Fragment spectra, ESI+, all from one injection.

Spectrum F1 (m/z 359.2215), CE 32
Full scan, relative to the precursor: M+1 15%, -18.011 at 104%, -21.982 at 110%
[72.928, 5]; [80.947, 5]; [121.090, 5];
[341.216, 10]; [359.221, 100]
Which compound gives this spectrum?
Ion formula probably C22H31O4+. Retention time: 12.5 min.

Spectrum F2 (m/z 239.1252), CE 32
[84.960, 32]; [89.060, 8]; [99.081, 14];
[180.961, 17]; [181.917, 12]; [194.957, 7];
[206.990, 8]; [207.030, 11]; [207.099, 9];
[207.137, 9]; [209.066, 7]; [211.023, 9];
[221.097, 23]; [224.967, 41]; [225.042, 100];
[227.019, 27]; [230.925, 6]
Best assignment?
Likely metal adduct ion. The spectrum may be mixed. Retention time: 12.6 min.

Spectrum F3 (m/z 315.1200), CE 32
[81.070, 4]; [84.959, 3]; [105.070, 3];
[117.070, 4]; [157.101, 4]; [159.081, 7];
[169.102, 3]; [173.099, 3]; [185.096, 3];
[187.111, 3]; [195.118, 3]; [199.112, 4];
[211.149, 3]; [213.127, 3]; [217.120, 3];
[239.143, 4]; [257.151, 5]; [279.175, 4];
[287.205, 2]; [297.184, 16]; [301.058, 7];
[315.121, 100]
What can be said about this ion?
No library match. No formula scored well. Low-mass fragments fit 169.102 C13H13+, 157.101 C12H13+, 117.070 C9H9+, 105.070 C8H9+, 81.070 C6H9+. The spectrum may be mixed. Retention time: 12.5 min.

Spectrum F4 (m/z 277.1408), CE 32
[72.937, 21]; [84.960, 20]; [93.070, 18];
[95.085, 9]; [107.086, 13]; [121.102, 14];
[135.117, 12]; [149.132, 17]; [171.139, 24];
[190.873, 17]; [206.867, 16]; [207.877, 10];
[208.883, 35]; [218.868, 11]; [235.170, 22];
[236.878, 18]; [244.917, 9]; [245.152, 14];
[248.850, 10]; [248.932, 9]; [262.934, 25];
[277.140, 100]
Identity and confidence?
Ion formula probably C14H22NaO4+. A better scan would help confirm this. The spectrum may be mixed. Retention time: 12.5 min.

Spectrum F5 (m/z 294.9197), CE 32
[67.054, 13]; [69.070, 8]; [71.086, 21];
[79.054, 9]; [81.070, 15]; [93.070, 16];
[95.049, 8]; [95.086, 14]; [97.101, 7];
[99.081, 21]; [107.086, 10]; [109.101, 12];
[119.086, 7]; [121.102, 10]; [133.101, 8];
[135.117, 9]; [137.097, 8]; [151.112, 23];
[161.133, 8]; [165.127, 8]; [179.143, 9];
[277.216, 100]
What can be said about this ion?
Likely inorganic or metal-containing ion. A better scan would help confirm this. The spectrum may be mixed. Retention time: 12.6 min.

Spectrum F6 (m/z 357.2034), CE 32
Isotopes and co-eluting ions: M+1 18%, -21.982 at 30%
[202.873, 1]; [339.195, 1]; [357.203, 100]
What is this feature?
Ion formula probably C20H30NaO4+. A better scan would help confirm this. Retention time: 12.6 min.

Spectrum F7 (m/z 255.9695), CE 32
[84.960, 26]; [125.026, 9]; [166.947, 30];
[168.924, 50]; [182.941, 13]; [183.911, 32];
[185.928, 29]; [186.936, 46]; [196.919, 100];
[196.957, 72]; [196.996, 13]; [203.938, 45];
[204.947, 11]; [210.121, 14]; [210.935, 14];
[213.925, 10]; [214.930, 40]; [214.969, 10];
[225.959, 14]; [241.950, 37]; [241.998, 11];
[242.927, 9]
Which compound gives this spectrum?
Likely inorganic or metal-containing ion. The spectrum may be mixed. Retention time: 12.6 min.

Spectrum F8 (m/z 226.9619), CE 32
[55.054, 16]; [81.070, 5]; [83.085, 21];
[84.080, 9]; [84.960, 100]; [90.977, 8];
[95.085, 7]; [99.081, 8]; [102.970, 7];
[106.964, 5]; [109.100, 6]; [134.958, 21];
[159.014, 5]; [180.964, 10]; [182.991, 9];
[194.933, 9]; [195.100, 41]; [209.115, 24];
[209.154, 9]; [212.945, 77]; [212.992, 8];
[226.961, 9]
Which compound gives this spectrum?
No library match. No formula scored well. The spectrum may be mixed. Retention time: 12.5 min.

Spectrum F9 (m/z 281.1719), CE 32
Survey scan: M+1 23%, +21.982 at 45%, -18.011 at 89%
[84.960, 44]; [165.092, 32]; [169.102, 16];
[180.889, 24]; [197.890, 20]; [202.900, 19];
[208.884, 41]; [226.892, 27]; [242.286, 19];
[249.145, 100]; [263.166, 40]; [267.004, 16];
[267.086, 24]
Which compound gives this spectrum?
Ion formula probably C14H26NaO4+. This spectrum alone may not be enough to confirm it. Retention time: 12.6 min.

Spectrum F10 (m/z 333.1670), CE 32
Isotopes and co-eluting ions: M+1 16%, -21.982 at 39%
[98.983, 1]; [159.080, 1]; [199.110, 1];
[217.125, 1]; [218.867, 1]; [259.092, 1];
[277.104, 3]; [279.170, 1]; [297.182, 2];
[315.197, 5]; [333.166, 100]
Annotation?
Ion formula probably C17H26NaO5+. Retention time: 12.6 min.

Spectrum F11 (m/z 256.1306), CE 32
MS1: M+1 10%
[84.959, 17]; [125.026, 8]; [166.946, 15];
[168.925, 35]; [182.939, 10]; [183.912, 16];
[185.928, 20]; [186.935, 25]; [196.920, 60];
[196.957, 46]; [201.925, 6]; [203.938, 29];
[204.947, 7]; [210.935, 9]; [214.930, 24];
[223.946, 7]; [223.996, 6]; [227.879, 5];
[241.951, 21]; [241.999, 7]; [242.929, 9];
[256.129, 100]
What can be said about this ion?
Likely inorganic or metal-containing ion. Retention time: 12.5 min.

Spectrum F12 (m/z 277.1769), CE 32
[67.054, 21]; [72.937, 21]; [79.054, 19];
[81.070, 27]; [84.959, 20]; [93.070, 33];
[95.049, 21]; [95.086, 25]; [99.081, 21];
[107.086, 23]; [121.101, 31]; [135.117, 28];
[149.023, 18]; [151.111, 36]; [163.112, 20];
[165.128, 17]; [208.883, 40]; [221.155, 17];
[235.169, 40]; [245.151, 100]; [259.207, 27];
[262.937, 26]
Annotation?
Likely inorganic or metal-containing ion. A better scan would help confirm this. The spectrum may be mixed. Retention time: 12.6 min.

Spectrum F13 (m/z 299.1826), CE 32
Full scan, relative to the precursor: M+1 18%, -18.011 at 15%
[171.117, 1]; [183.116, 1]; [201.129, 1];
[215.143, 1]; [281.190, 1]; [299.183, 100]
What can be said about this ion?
Ion formula probably C20H25O2+. The selected precursor is its M+2 isotope peak. Retention time: 12.5 min.

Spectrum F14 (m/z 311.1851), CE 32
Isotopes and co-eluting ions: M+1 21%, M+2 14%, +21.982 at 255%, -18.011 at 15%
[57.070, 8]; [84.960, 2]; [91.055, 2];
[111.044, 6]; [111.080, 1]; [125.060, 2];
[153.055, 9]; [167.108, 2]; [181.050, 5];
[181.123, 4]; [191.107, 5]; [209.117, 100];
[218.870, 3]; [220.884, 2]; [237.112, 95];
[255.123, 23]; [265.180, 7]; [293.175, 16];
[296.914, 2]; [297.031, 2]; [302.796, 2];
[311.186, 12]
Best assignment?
Likely formula C17H26O5 ([M+H]+, ion C17H27O5+). Retention time: 12.6 min.
Peak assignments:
- m/z 57.070 C4H9+
- m/z 111.044 C6H7O2+
- m/z 153.055 C8H9O3+ (C9H18O2 lost)
- m/z 181.050 C9H9O4+ (C8H18O lost)
- m/z 191.107 C12H15O2+ (C5H12O3 lost)
- m/z 209.117 C12H17O3+ (C5H10O2 lost)
- m/z 237.112 C13H17O4+ (C4H10O lost)
- m/z 255.123 C13H19O5+ (C4H8 lost)
- m/z 265.180 C16H25O3+ (CH2O2 lost)
- m/z 293.175 C17H25O4+ (H2O lost)
- m/z 311.186 C17H27O5+ (precursor)

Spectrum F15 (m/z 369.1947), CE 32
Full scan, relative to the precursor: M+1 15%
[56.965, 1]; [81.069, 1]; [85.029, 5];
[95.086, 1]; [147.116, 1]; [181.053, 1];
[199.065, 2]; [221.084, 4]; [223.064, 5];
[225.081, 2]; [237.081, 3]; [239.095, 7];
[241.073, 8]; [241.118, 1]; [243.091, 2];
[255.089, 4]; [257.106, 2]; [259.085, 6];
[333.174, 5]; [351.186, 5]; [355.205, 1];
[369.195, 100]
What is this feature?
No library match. No formula scored well. Precursor loses 2 H2O to 333.174. Low-mass fragments fit 147.116 C11H15+, 95.086 C7H11+, 85.029 C4H5O2+, 81.069 C6H9+. Retention time: 12.6 min.

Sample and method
Organism or sample type: Homo sapiens
Mass spectrometer: Thermo Q Exactive HF-X Orbitrap
Study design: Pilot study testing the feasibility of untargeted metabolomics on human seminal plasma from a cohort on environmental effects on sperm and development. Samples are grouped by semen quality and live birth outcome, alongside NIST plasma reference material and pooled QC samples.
Run details: clinical group: normal semen quality; birth outcome: Not-live birth; material: seminal plasma; chromatography: Reversed phase; Acquity UPLC HSS T3 C18 (100 x 2.1mm, 1.8um)
Dataset: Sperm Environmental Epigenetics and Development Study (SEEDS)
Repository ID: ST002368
